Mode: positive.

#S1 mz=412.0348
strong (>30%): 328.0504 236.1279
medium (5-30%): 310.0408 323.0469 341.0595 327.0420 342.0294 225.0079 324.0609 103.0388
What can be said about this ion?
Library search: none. Formula: undetermined. Small ions: 103.0388 C4H7O3+. It comes off at 9.5 min.

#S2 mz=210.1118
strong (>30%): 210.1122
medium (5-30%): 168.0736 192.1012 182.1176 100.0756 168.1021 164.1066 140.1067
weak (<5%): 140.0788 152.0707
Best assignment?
The ion is C11H16NO3+. Estimated probability 0.99. It comes off at 9.6 min.
Peaks: 210.1122 C11H16NO3+ precursor; 192.1012 C11H14NO2+ (loss of H2O); 182.1176 C10H16NO2+ (loss of CO); 168.1021 C9H14NO2+ (loss of C2H2O); 164.1066 C10H14NO+ (loss of CH2O2); 152.0707 C8H10NO2+ (loss of C3H6O); 140.1067 C8H14NO+ (loss of C3H2O2); 100.0756 C5H10NO+

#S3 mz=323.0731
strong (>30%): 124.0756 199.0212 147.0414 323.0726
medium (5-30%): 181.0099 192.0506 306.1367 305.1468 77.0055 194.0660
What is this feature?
Ion formula probably C13H16NaO8+. Estimated probability 0.51. It comes off at 9.6 min.
Peaks: 323.0726 C13H16NaO8+ precursor; 199.0212 C6H8NaO6+; 181.0099 C6H6NaO5+; 147.0414 C7H8NaO2+

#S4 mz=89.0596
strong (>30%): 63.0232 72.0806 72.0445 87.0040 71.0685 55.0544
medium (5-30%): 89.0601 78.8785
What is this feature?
Ion formula probably C4H9O2+. Possibly formed in the source. It comes off at 9.6 min.

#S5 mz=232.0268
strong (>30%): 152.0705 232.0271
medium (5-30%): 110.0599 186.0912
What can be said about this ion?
[M+H]+ of C8H9NO5S, probably Paracetamol sulfate, CC(=O)Nc1ccc(OS(=O)(=O)O)cc1. Estimated probability 0.74. It comes off at 9.6 min.
Chance of each structure for C8H9NO5S [M+H]+: Paracetamol sulfate, CC(=O)Nc1ccc(OS(=O)(=O)O)cc1 (0.74); not listed (0.26)
Peaks: 232.0271 C8H10NO5S+ precursor; 152.0705 C8H10NO2+ (loss of SO3); 110.0599 C6H8NO+

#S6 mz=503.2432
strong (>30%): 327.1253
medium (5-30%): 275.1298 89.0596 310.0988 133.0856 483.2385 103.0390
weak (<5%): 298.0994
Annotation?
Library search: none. Formula: undetermined. Small ions: 133.0856 C6H13O3+, 103.0390 C4H7O3+, 89.0596 C4H9O2+. It comes off at 9.6 min.

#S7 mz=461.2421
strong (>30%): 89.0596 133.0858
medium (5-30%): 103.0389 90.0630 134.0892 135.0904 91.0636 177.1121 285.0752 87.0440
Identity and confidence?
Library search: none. Formula: undetermined. Small ions: 133.0858 C6H13O3+, 103.0389 C4H7O3+, 89.0596 C4H9O2+, 87.0440 C4H7O2+. It comes off at 9.6 min.

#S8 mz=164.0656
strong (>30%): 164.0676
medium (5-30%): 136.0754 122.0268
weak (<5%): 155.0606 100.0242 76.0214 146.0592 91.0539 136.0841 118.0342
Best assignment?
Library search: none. Formula: undetermined. Small ions: 91.0539 C7H7+. It comes off at 9.6 min.

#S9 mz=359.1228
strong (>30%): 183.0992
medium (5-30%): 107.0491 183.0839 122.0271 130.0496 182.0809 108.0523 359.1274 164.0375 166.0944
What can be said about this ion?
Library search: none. Formula: undetermined. Small ions: 130.0496 C5H8NO3+, 107.0491 C7H7O+. It comes off at 9.4 min.

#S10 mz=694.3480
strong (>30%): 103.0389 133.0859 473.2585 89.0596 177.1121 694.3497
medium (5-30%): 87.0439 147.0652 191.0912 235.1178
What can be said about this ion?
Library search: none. Candidate ion formulas, none certain: C28H56NO18+ 0.62. Under C28H56NO18+: main product ions: 473.2585 C20H41O12+, 235.1178 C10H19O6+, 191.0912 C8H15O5+, 177.1121 C8H17O4+, 147.0652 C6H11O4+, 133.0859 C6H13O3+, 103.0389 C4H7O3+, 89.0596 C4H9O2+, 87.0439 C4H7O2+. It comes off at 9.2 min.

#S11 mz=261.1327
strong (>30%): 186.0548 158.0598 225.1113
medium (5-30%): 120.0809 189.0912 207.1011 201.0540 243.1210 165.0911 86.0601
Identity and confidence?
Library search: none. Formula: undetermined. Mass differences fit 2 H2O to 225.1113, 3 H2O to 207.1011. Small ions: 120.0809 C8H10N+, 86.0601 C4H8NO+. It comes off at 9.6 min.

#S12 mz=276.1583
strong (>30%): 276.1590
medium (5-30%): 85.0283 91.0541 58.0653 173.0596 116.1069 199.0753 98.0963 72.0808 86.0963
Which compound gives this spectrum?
Tentatively 4-Hydroxypropranolol, CC(C)NCC(O)COc1ccc(O)c2ccccc12 or a related isomer (C16H21NO3, [M+H]+). Class: Naphthalenes. Estimated probability 0.52. It comes off at 9.3 min.
Chance of each structure for C16H21NO3 [M+H]+: 4-Hydroxypropranolol, CC(C)NCC(O)COc1ccc(O)c2ccccc12 (0.39); not listed (0.61)
Peaks: 276.1590 C16H22NO3+ precursor; 199.0753 C13H11O2+ (loss of C3H11NO); 173.0596 C11H9O2+; 116.1069 C6H14NO+; 98.0963 C6H12N+; 91.0541 C7H7+; 86.0963 C5H12N+; 85.0283 C4H5O2+; 72.0808 C4H10N+; 58.0653 C3H8N+

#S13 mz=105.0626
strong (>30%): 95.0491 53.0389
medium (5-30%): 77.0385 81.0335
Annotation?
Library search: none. Formula: undetermined. It comes off at 9.4 min.

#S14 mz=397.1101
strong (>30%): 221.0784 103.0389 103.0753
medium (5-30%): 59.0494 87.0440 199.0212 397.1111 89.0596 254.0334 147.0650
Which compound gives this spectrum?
Ion formula probably C16H22NaO10+. Estimated probability 0.73. It comes off at 9.5 min.
Peaks: 397.1111 C16H22NaO10+ precursor; 221.0784 C10H14NaO4+; 199.0212 C6H8NaO6+; 147.0650 C6H11O4+; 103.0753 C5H11O2+; 103.0389 C4H7O3+; 89.0596 C4H9O2+; 87.0440 C4H7O2+; 59.0494 C3H7O+

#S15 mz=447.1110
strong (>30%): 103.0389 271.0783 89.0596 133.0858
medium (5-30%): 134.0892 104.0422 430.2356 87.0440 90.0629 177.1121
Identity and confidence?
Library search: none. Formula: undetermined. Mass differences fit C6H8O6 to 271.0783. Small ions: 133.0858 C6H13O3+, 103.0389 C4H7O3+, 89.0596 C4H9O2+, 87.0440 C4H7O2+. It comes off at 9.4 min.

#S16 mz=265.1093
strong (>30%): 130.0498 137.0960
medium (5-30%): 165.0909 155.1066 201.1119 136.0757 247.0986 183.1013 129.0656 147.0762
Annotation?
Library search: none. Formula: undetermined. Mass differences fit H2O to 247.0986. Small ions: 155.1066 C9H15O2+, 137.0960 C9H13O+, 136.0757 C8H10NO+. It comes off at 9.6 min.

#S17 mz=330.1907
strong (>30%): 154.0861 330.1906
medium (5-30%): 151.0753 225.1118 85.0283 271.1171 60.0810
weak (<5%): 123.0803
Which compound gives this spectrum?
The ion is C16H28NO6+. Class: Fatty Acyls. This scan alone may not settle the call. Estimated probability 0.93. It comes off at 9.3 min.
Peaks: 330.1906 C16H28NO6+ precursor; 271.1171 C13H19O6+ (loss of C3H9N); 225.1118 C12H17O4+; 154.0861 C8H12NO2+; 151.0753 C9H11O2+; 123.0803 C8H11O+; 85.0283 C4H5O2+; 60.0810 C3H10N+

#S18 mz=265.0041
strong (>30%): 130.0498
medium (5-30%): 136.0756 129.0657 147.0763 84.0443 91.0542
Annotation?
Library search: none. Candidate ion formulas, none certain: C8H10ClN2O4S+ 0.38. It comes off at 9.3 min.

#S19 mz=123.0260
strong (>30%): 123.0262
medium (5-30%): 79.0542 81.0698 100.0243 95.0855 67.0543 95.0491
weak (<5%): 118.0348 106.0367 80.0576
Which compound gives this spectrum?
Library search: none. Formula: undetermined. It comes off at 9.5 min.

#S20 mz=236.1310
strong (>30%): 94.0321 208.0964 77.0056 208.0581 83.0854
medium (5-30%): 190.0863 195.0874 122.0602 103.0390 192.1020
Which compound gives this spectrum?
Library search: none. Formula: undetermined. Small ions: 103.0390 C4H7O3+, 83.0854 C6H11+. It comes off at 9.2 min.

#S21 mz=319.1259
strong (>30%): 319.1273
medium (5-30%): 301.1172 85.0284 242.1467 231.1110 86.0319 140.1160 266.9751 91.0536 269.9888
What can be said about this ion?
Ion formula probably C14H20N2NaO5+. It comes off at 9.5 min.

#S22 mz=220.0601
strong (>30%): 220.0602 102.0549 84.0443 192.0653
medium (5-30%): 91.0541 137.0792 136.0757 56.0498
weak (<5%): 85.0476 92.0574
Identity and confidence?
Likely formula C11H9NO4 ([M+H]+, ion C11H10NO4+). Estimated probability 0.99. It comes off at 9.3 min.
Chance of each structure for C11H9NO4 [M+H]+: 4-hydroxy-8-methoxyquinoline-2-carboxylic acid, COc1cccc2c(O)cc(C(=O)O)nc12 (0.38); 6-Methoxykynurenic acid, COc1ccc2[nH]c(C(=O)O)cc(=O)c2c1 (0.05); 7-Methoxy-4-oxo-1,4-dihydroquinoline-2-carboxylic acid, COc1ccc2c(=O)cc(C(=O)O)[nH]c2c1 (0.05); COc1cc(C(=O)O)nc2c(O)cccc12 (0.05); not listed (0.47)
Peaks: 220.0602 C11H10NO4+ precursor; 192.0653 C10H10NO3+ (loss of CO); 136.0757 C8H10NO+ (loss of C3O3); 91.0541 C7H7+; 84.0443 C4H6NO+; 56.0498 C3H6N+

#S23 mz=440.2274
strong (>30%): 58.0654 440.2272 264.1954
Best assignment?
Likely formula C22H33NO8 ([M+H]+, ion C22H34NO8+). Estimated probability 0.77. It comes off at 9.6 min.
Chance of each structure for C22H33NO8 [M+H]+: CN(C)CC(c1ccc(OC2OC(C(=O)O)C(O)C(O)C2O)cc1)C1(O)CCCCC1 (0.50); not listed (0.50)
Peaks: 440.2272 C22H34NO8+ precursor; 264.1954 C16H26NO2+; 58.0654 C3H8N+

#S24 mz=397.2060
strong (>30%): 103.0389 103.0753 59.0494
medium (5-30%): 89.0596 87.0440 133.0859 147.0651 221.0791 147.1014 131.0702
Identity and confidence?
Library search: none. Candidate ion formulas, none certain: C17H33O10+ 0.88. If right, neutral C17H32O10, [M+H]+. Under C17H33O10+: fragment formulas: 147.1014 C7H15O3+, 147.0651 C6H11O4+, 133.0859 C6H13O3+, 131.0702 C6H11O3+, 103.0753 C5H11O2+, 103.0389 C4H7O3+, 89.0596 C4H9O2+, 87.0440 C4H7O2+, 59.0494 C3H7O+. It comes off at 9.5 min.

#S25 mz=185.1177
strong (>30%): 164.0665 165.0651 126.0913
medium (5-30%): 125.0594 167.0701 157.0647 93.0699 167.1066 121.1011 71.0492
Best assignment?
Ion formula probably C10H17O3+. This scan alone may not settle the call. Some main peaks are unassigned, so the spectrum may be mixed. It comes off at 9.5 min.

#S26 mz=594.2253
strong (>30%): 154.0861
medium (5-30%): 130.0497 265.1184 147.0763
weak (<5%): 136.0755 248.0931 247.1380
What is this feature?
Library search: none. Formula: undetermined. Small ions: 154.0861 C8H12NO2+, 147.0763 C5H11N2O3+, 130.0497 C5H8NO3+. It comes off at 9.3 min.

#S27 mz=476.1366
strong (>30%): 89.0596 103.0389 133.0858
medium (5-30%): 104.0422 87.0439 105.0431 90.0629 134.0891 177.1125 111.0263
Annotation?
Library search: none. Candidate ion formulas, none certain: C23H26NO8S+ 0.45. Small ions: 133.0858 C6H13O3+, 103.0389 C4H7O3+, 89.0596 C4H9O2+, 87.0439 C4H7O2+. It comes off at 9.6 min.

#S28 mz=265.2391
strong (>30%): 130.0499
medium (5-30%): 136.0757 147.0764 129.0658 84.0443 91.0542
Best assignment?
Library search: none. Formula: undetermined. It comes off at 9.3 min.

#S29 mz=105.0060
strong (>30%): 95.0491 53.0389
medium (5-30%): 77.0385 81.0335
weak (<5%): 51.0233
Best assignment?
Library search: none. Formula: undetermined. It comes off at 9.4 min.

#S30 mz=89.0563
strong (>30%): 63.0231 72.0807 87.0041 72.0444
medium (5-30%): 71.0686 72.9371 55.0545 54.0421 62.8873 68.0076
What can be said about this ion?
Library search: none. Formula: undetermined. It comes off at 9.6 min.

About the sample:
Source: Homo sapiens
Method: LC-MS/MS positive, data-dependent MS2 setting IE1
Treatment: nonsmokers
Material: urine
Data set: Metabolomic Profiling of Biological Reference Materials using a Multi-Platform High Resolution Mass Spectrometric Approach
Keywords: Metabolomics, Biofluid
